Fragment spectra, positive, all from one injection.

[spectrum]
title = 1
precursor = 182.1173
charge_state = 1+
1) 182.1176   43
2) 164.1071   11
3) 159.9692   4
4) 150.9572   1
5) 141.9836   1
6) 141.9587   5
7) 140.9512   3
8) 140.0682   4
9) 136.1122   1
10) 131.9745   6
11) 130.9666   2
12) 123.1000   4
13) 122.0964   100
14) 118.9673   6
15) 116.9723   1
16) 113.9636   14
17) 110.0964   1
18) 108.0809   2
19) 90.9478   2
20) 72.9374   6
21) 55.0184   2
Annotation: Ion C10H16NO2+, likely [M+H]+ of C10H15NO2; structure open. This scan alone may not settle the call. Estimated probability 0.91. RT 4.1 min.
Fragment ions: 182.1176 C10H16NO2+ (precursor); 164.1071 C10H14NO+ loss of H2O; 122.0964 C8H12N+ loss of C2H4O2

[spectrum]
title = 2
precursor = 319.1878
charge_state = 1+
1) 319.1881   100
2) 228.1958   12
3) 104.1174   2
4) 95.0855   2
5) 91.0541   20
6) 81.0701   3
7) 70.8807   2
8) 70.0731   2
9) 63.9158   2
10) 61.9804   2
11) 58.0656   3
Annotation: Fragments with one fitting formula: 95.0855 C7H11+, 91.0541 C7H7+, 81.0701 C6H9+, 58.0656 C3H8N+. Commonly read as 91.0541 (benzyl or tropylium), though other structures fit. No formula scored well. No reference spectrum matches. RT 4.1 min.

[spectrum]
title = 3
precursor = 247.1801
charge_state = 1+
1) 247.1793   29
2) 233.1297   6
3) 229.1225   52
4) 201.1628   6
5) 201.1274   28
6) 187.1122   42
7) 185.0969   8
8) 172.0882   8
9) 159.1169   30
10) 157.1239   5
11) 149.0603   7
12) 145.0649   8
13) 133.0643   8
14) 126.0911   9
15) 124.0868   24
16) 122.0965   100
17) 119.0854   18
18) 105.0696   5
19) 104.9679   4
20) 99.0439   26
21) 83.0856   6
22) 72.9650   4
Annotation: Ion formula C15H23N2O+; adduct and structure open. This scan alone may not settle the call. Estimated probability 0.96. RT 4.1 min.
Fragment ions: 247.1793 C15H23N2O+ (precursor); 201.1274 C14H17O+ loss of CH6N2; 187.1122 C13H15O+ loss of C2H8N2; 159.1169 C12H15+ loss of C3H8N2O; 145.0649 C10H9O+; 133.0643 C9H9O+; 126.0911 C7H12NO+; 122.0965 C8H12N+; 119.0854 C9H11+; 105.0696 C8H9+; 83.0856 C6H11+

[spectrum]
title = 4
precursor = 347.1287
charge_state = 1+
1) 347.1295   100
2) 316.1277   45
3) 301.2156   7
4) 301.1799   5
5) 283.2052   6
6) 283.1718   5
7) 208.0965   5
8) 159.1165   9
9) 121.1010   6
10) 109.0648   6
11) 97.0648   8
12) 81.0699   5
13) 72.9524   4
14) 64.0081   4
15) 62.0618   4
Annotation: Fragments with one fitting formula: 159.1165 C12H15+, 121.1010 C9H13+, 109.0648 C7H9O+, 97.0648 C6H9O+, 81.0699 C6H9+. No formula scored well. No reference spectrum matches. RT 4.1 min.

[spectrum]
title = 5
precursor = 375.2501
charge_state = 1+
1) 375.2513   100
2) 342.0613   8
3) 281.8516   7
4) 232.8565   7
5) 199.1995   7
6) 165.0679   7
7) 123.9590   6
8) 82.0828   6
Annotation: Best ion formula, uncertain: C21H36NaO4+. This scan alone may not settle the call. RT 4.1 min.

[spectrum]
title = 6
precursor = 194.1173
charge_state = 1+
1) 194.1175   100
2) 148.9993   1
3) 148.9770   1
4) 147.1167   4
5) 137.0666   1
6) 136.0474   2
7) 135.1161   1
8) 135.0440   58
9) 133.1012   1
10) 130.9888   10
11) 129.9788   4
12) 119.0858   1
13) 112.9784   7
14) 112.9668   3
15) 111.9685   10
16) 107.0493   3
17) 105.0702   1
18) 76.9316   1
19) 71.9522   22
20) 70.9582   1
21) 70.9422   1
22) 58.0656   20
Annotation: Ion C11H16NO2+, likely [M]+ of C11H16NO2; structure open. Estimated probability 0.81. RT 4.1 min.
Fragment ions: 194.1175 C11H16NO2+ (precursor); 135.0440 C8H7O2+ loss of C3H9N; 107.0493 C7H7O+ loss of C4H9NO; 58.0656 C3H8N+
Structure candidates for C11H16NO2 [M]+, most likely first: 48% (4-carboxyphenyl)methyl-trimethylazanium, C[N+](C)(C)Cc1ccc(C(=O)O)cc1; 3% (3-carboxyphenyl)methyl-trimethylazanium, C[N+](C)(C)Cc1cccc(C(=O)O)c1; 49% something else

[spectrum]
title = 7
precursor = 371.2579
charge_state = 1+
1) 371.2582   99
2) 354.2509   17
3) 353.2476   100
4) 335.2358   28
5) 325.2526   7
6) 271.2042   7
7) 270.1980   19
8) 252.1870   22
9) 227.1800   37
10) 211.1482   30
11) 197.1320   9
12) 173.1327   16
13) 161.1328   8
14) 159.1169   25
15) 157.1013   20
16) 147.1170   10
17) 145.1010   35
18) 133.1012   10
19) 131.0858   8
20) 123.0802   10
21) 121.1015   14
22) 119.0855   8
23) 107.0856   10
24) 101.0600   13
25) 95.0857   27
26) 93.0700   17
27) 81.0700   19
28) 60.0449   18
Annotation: Ion C24H35O3+, likely [M+H-2H2O]+ of C24H38O5; structure open. Class: Steroids and steroid derivatives. Estimated probability 0.82. RT 4.2 min.
Fragment ions: 371.2582 C24H35O3+ (precursor); 353.2476 C24H33O2+ loss of H2O; 335.2358 C24H31O+ loss of 2 H2O; 325.2526 C23H33O+ loss of CH2O2; 270.1980 C19H26O+•; 252.1870 C19H24+•; 227.1800 C17H23+; 211.1482 C16H19+; 197.1320 C15H17+; 173.1327 C13H17+; 161.1328 C12H17+; 159.1169 C12H15+; 157.1013 C12H13+; 147.1170 C11H15+; 145.1010 C11H13+; 133.1012 C10H13+; 131.0858 C10H11+; 123.0802 C8H11O+; 121.1015 C9H13+; 119.0855 C9H11+; 107.0856 C8H11+; 101.0600 C5H9O2+; 95.0857 C7H11+; 93.0700 C7H9+; 81.0700 C6H9+
Structure candidates for C24H38O5 [M+H-2H2O]+, most likely first: 9% 3alpha,6beta,7beta-Trihydroxy-5beta-chol-22-en-24-oic Acid, CC(C=CC(=O)O)C1CCC2C3C(O)C(O)C4CC(O)CCC4(C)C3CCC12C; 4% CC(CCC(=O)O)C1C(O)CC2C3C(O)CC4CC(=O)CCC4(C)C3CCC21C (in silico); 3% CC(CCC(=O)O)C1CCC2C3C(=CC(O)C12C)C1(C)CCC(O)CC1CC3O; 84% something else

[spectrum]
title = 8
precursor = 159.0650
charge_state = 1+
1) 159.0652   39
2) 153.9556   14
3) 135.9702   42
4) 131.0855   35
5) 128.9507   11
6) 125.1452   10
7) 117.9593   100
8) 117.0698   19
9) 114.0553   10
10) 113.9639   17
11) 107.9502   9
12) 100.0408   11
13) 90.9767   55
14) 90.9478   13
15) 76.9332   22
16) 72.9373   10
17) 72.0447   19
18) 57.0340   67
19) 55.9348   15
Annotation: Best ion formula, uncertain: C7H11O4+. RT 4.2 min.

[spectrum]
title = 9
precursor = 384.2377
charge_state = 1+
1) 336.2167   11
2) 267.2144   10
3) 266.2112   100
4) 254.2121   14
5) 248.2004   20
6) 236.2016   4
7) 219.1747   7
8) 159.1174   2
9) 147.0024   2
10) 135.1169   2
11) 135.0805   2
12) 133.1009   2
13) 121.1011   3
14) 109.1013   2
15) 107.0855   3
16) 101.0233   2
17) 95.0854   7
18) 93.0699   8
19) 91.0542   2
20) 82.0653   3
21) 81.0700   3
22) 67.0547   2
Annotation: Best ion formula, uncertain: C20H34NO6+. Estimated probability 0.76. RT 4.2 min.
Fragment ions: 336.2167 C19H30NO4+ loss of CH4O2; 266.2112 C16H28NO2+; 254.2121 C15H28NO2+; 248.2004 C16H26NO+; 219.1747 C15H23O+; 95.0854 C7H11+; 93.0699 C7H9+

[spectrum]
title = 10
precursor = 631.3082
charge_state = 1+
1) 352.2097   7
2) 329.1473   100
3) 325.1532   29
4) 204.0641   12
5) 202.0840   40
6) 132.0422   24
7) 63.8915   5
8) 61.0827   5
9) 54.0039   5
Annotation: Best ion formula, uncertain: C33H44N4NaO7+. Estimated probability 0.51. RT 4.2 min.
Fragment ions: 202.0840 C10H13NNaO2+; 132.0422 C6H7NNaO+
Structure candidates for C33H44N4O7 [M+Na]+, most likely first: 25% CCC1=C(C)C(Cc2[nH]c(Cc3[nH]c(CC4NC(=O)C(C)=C4CCO)c(C)c3CCC(=O)O)c(CCC(=O)O)c2C)NC1=O; 75% something else

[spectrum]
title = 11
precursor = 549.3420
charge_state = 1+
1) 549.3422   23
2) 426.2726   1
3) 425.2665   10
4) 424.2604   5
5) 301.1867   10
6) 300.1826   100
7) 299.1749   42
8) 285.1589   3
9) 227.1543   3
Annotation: Best ion formula, uncertain: C32H45N4O4+. This scan alone may not settle the call. Estimated probability 0.86. RT 4.3 min.
Fragment ions: 549.3422 C32H45N4O4+ (precursor); 424.2604 C25H34N3O3+; 300.1826 C18H24N2O2+•; 299.1749 C18H23N2O2+

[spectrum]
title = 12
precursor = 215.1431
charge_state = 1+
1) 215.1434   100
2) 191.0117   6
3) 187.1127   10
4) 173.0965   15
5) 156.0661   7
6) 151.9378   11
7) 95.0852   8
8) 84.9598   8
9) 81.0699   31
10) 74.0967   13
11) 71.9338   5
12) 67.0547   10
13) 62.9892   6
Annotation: Best ion formula, uncertain: C15H19O+. Estimated probability 0.86. RT 4.3 min.
Fragment ions: 215.1434 C15H19O+ (precursor); 187.1127 C13H15O+ loss of C2H4; 173.0965 C12H13O+ loss of C3H6; 95.0852 C7H11+; 81.0699 C6H9+; 67.0547 C5H7+

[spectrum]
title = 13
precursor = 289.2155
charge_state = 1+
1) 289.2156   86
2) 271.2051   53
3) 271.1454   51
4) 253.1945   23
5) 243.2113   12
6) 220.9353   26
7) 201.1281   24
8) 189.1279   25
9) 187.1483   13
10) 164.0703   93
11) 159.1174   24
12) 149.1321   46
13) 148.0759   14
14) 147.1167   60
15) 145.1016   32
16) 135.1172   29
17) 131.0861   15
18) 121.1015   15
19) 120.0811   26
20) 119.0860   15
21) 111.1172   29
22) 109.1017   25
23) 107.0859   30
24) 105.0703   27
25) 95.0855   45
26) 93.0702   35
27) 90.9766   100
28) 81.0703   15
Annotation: Losses from the precursor: H2O to 271.2051, 2 H2O to 253.1945, CH2O2 to 243.2113. Fragments with one fitting formula: 159.1174 C12H15+, 149.1321 C11H17+, 147.1167 C11H15+, 145.1016 C11H13+, 135.1172 C10H15+, 131.0861 C10H11+, 121.1015 C9H13+, 119.0860 C9H11+, 111.1172 C8H15+, 109.1017 C8H13+, 107.0859 C8H11+, 105.0703 C8H9+, 95.0855 C7H11+, 93.0702 C7H9+, 81.0703 C6H9+. No formula scored well. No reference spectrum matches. RT 4.3 min.

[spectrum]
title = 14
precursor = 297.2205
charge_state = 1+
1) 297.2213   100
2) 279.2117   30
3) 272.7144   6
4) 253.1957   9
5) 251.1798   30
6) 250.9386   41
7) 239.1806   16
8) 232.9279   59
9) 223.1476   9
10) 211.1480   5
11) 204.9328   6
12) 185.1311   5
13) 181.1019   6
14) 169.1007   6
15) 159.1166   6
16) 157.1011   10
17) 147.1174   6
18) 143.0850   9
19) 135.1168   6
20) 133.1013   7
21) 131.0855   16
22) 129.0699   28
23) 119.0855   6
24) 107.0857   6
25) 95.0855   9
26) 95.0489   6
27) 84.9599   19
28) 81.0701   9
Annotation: Best ion formula, uncertain: C21H29O+. Estimated probability 0.89. RT 4.3 min.
Fragment ions: 297.2213 C21H29O+ (precursor); 279.2117 C21H27+ loss of H2O; 253.1957 C19H25+ loss of C2H4O; 251.1798 C19H23+ loss of C2H6O; 239.1806 C18H23+ loss of C3H6O; 223.1476 C17H19+ loss of C4H10O; 211.1480 C16H19+ loss of C5H10O; 181.1019 C14H13+; 169.1007 C13H13+; 159.1166 C12H15+; 157.1011 C12H13+; 147.1174 C11H15+; 143.0850 C11H11+; 135.1168 C10H15+; 133.1013 C10H13+; 131.0855 C10H11+; 129.0699 C10H9+; 119.0855 C9H11+; 107.0857 C8H11+; 95.0855 C7H11+; 95.0489 C6H7O+; 81.0701 C6H9+
Structure candidates, most likely first: 21% C=C1CC2C3CC=C4C=C(C)CCC4C3CCC2(CC)C1=O as [M+H]+; 13% CC12CCC=CC1=CCC1C2CCC2(C)C(=CC=O)CCC12 as [M+H]+; 10% 16-Dehydropregnenolone, CC(=O)C1=CCC2C3CC=C4CC(O)CCC4(C)C3CCC12C as [M+H-H2O]+; 9% 17alpha-hydroxypregnenolone, CC(=O)C1(O)CCC2C3CC=C4CC(O)CCC4(C)C3CCC21C as [M+H-2H2O]+; 47% something else

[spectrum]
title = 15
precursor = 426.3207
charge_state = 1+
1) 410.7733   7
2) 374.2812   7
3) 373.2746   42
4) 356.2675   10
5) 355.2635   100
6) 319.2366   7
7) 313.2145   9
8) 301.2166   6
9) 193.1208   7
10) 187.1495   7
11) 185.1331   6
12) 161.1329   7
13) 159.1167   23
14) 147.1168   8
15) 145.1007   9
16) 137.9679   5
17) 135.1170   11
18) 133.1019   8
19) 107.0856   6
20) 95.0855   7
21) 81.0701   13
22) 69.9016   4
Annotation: [M+NH4]+ of C24H40O5; best candidate, uncertain: Muricholic acid, CC(CCC(=O)O)C1CCC2C3C(O)C(O)C4CC(O)CCC4(C)C3CCC12C. Class: Steroids and steroid derivatives. Estimated probability 0.69. RT 4.3 min.
Fragment ions: 373.2746 C24H37O3+ loss of 2 H2O + NH3; 355.2635 C24H35O2+ loss of H9NO3; 185.1331 C14H17+; 161.1329 C12H17+; 159.1167 C12H15+; 147.1168 C11H15+; 145.1007 C11H13+; 135.1170 C10H15+; 133.1019 C10H13+; 107.0856 C8H11+; 95.0855 C7H11+; 81.0701 C6H9+
Structure candidates for C24H40O5 [M+NH4]+, most likely first: 69% Muricholic acid, CC(CCC(=O)O)C1CCC2C3C(O)C(O)C4CC(O)CCC4(C)C3CCC12C; 5% CC(CCC(=O)O)C1CCC2C3C(O)CC4CC(O)CCC4(C)C3C(O)CC12C; 26% something else

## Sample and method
Organism: Rattus norvegicus
Mass spectrometer: Q Exactive
Preparation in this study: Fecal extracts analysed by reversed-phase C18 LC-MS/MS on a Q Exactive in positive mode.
Sample: material: feces; setting: normal light-dark cycle; treatment: control diet
Project: ONR Primary - Rat - fecal
